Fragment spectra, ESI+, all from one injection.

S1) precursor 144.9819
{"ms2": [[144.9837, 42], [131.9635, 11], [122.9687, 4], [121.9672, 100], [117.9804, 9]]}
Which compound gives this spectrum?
Reads as inorganic or metal-containing ion. Elutes at 12.6 min.

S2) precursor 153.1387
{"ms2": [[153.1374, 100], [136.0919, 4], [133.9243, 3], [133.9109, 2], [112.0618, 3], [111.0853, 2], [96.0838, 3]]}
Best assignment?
Best ion formula, uncertain: C9H17N2+. Elutes at 12.6 min.

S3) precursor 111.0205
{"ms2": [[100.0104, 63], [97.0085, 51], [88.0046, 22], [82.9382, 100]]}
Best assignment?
Likely formula C2H7O3P ([M+H]+, ion C2H8O3P+). Elutes at 12.7 min.

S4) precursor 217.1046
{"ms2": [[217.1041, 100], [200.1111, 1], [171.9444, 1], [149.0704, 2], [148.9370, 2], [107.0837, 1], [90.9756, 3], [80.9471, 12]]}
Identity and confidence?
Reads as inorganic or metal-containing ion. Elutes at 13.1 min.

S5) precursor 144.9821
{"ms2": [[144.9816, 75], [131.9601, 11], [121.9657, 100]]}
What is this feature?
Reads as inorganic or metal-containing ion. Elutes at 13.3 min.

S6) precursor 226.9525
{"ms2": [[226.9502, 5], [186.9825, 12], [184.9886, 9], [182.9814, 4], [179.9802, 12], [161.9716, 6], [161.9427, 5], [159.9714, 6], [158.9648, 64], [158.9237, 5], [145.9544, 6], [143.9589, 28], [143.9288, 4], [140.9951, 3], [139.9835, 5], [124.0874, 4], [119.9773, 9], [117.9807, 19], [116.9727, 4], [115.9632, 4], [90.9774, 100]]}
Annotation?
Reads as inorganic or metal-containing ion. Elutes at 13.6 min.

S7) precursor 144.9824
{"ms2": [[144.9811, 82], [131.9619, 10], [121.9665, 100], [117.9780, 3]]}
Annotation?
Reads as inorganic or metal-containing ion. Elutes at 14.0 min.

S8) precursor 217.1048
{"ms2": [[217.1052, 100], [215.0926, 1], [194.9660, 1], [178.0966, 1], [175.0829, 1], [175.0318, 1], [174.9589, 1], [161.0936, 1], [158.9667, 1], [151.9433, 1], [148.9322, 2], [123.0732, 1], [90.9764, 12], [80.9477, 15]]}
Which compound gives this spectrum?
Reads as inorganic or metal-containing ion. Elutes at 14.2 min.

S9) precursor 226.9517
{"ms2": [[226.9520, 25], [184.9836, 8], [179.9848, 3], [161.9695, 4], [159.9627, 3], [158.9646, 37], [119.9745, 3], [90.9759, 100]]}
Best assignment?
Reads as inorganic or metal-containing ion. Elutes at 14.6 min.

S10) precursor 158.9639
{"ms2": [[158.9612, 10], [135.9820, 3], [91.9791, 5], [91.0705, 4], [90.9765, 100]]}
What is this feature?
Probably not a sample metabolite as such: salt cluster ion, C2H2O4Na3+. This scan alone may not settle the call. Elutes at 14.6 min.

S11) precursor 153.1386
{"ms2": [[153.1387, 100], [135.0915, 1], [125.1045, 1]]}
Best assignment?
Best ion formula, uncertain: C9H17N2+. This scan alone may not settle the call. Elutes at 14.6 min.

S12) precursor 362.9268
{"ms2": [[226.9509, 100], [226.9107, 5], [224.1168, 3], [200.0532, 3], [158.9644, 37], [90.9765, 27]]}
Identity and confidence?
Reads as inorganic or metal-containing ion. Elutes at 14.6 min.

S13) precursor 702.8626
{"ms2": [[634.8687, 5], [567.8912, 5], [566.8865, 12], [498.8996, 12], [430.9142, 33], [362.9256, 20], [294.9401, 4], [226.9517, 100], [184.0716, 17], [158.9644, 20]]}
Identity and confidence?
Probably not a sample metabolite as such: salt cluster ion, C10H6O16F6Na9+. Elutes at 14.7 min.

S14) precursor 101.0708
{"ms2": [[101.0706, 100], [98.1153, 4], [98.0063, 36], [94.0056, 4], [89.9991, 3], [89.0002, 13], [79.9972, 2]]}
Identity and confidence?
Best ion formula, uncertain: C4H9N2O+. This scan alone may not settle the call. Elutes at 14.7 min.

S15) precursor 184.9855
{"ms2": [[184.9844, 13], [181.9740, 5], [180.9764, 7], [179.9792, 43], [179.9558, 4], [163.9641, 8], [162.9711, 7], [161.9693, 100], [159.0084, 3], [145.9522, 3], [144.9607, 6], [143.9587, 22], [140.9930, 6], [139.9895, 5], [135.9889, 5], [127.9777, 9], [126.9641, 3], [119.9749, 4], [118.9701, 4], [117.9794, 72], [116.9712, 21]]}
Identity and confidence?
Reads as inorganic or metal-containing ion. Elutes at 14.7 min.

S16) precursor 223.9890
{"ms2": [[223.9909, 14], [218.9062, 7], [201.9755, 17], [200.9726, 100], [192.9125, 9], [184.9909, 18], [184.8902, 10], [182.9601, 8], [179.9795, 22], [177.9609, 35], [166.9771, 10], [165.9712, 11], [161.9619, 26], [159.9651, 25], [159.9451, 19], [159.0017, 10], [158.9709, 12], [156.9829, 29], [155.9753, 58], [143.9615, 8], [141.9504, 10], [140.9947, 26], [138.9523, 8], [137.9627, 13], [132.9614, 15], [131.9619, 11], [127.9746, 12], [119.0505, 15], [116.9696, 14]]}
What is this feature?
Reads as inorganic or metal-containing ion. This scan alone may not settle the call. Elutes at 14.8 min.

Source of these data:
Sample origin: Mus musculus
Acquired on: Bruker impact HD (Q-TOF)
Study design: Untargeted metabolomics of maternal and fetal samples from mice at embryonic day 15.5 in a maternal immune stimulation (MIA) pregnancy model.
This injection: time: embryonic day 15.5
Study: Maternal and fetal metabolites during MIA (mosue) E15.5
Accession: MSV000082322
